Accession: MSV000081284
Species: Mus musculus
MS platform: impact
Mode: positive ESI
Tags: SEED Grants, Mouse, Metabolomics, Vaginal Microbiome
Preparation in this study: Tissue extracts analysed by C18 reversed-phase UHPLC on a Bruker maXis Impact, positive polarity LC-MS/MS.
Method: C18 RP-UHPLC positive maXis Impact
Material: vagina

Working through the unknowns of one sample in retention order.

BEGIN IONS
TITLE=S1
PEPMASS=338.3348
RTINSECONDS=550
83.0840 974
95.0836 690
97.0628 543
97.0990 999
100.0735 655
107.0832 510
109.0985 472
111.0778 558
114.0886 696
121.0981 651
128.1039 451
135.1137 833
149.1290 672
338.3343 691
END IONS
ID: Low-mass fragments fit 83.0840 C6H11+. No formula scored well. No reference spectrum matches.

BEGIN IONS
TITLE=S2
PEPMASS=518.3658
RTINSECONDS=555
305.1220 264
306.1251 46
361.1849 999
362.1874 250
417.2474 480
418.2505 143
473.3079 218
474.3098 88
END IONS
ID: Mass differences fit C2H7N to 473.3079. Tentative formulas, best first: C27H52NO8+ (61% of fragment height). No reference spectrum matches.

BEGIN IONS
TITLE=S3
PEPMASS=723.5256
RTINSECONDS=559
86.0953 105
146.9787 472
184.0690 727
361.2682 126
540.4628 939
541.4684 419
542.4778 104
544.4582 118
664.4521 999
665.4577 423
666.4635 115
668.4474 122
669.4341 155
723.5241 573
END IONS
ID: Mass differences fit C3H9N to 664.4521. Low-mass fragments fit 86.0953 C5H12N+. No formula scored well. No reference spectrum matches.

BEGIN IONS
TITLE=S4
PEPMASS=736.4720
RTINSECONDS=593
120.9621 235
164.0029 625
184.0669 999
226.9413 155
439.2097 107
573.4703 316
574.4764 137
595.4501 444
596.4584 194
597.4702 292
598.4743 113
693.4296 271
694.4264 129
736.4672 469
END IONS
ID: Mass differences fit C3H6 to 694.4264, C2H8NO4P to 595.4501. No formula scored well. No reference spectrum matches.

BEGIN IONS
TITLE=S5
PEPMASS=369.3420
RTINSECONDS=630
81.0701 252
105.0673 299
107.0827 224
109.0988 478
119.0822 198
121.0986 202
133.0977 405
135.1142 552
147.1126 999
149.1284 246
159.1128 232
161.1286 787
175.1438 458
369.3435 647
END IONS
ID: Low-mass fragments fit 81.0701 C6H9+. No formula scored well. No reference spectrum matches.

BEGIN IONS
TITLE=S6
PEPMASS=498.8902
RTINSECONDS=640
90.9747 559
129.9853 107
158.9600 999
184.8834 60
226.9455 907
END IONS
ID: Likely inorganic or metal-containing ion.

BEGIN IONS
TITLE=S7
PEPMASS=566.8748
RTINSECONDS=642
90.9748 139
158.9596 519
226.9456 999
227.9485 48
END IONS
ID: Likely inorganic or metal-containing ion.

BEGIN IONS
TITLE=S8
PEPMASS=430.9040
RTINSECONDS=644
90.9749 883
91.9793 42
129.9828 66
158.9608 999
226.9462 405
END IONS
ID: Likely inorganic or metal-containing ion.

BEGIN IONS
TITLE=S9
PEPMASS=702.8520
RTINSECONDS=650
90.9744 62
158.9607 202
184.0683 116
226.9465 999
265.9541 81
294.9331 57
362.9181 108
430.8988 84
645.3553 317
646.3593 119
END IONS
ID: Probably not a sample metabolite as such: salt cluster ion, C7H14O21P2Na9+. This scan alone may not settle the call.

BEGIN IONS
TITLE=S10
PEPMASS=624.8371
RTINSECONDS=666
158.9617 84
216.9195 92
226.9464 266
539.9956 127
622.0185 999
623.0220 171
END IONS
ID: Likely inorganic or metal-containing ion.

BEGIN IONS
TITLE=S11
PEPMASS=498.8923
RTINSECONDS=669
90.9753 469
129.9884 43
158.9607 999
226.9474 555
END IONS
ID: Likely inorganic or metal-containing ion.

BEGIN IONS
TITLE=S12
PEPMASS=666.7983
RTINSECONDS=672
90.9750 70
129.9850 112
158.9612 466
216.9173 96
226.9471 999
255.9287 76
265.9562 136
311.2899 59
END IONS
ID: Likely inorganic or metal-containing ion.

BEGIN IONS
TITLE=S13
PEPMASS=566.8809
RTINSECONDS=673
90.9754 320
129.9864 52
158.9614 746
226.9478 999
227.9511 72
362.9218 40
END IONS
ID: Likely inorganic or metal-containing ion.

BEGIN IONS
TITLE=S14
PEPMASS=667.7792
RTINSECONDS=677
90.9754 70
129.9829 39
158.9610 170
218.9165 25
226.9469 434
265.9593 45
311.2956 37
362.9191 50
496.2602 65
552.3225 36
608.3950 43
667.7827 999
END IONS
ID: Likely inorganic or metal-containing ion. This scan alone may not settle the call.

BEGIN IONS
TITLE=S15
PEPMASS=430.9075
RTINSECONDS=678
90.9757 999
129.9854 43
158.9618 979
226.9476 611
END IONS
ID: Likely inorganic or metal-containing ion.

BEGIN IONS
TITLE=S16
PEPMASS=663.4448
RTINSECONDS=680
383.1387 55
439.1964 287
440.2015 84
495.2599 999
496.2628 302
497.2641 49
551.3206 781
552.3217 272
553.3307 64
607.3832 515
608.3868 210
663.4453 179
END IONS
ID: Mass differences fit C4H8 to 607.3832. Tentative formulas, best first: C38H63O9+ (66% of fragment height). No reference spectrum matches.

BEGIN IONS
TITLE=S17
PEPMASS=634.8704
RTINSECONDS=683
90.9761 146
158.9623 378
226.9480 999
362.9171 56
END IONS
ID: Likely inorganic or metal-containing ion.

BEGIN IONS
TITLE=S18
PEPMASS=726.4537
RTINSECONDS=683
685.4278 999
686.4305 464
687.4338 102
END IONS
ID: Tentative formulas, best first: C35H69NO12P+ (95% of fragment height). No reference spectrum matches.

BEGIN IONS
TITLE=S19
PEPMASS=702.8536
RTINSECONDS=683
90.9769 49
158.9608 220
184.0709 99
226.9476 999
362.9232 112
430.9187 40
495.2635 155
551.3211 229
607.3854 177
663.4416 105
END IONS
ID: Probably not a sample metabolite as such: salt cluster ion, C7H14O21P2Na9+.

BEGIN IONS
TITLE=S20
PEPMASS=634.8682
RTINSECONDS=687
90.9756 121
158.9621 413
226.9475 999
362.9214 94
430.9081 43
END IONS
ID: Likely inorganic or metal-containing ion.

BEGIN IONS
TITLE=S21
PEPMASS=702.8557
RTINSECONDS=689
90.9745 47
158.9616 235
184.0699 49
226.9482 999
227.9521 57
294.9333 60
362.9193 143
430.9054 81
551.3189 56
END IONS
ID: Probably not a sample metabolite as such: salt cluster ion, C7H14O21P2Na9+.

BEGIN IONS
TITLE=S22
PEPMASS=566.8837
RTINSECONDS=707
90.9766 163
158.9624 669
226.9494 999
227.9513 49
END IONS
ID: Likely inorganic or metal-containing ion.

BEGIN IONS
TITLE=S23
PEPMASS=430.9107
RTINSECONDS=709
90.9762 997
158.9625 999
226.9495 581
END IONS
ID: Likely inorganic or metal-containing ion.

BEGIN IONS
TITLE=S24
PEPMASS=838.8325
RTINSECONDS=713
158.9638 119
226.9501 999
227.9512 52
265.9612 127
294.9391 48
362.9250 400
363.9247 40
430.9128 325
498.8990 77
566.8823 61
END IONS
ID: Probably not a sample metabolite as such: salt cluster ion, C12H8O20F6Na11+.

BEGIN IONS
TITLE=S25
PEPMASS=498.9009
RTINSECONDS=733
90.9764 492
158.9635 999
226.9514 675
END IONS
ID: Probably not a sample metabolite as such: salt cluster ion, C7H3O10F6Na6+.

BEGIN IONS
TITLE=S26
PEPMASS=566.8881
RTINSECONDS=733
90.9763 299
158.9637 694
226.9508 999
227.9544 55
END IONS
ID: Likely inorganic or metal-containing ion.

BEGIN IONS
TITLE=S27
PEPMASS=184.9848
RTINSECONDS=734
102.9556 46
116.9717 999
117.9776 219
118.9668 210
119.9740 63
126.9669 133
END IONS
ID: Likely inorganic or metal-containing ion.

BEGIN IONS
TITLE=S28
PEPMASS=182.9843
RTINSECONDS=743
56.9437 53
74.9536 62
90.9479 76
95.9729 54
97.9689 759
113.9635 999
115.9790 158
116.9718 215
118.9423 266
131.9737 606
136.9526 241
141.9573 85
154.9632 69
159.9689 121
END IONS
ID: Likely inorganic or metal-containing ion.
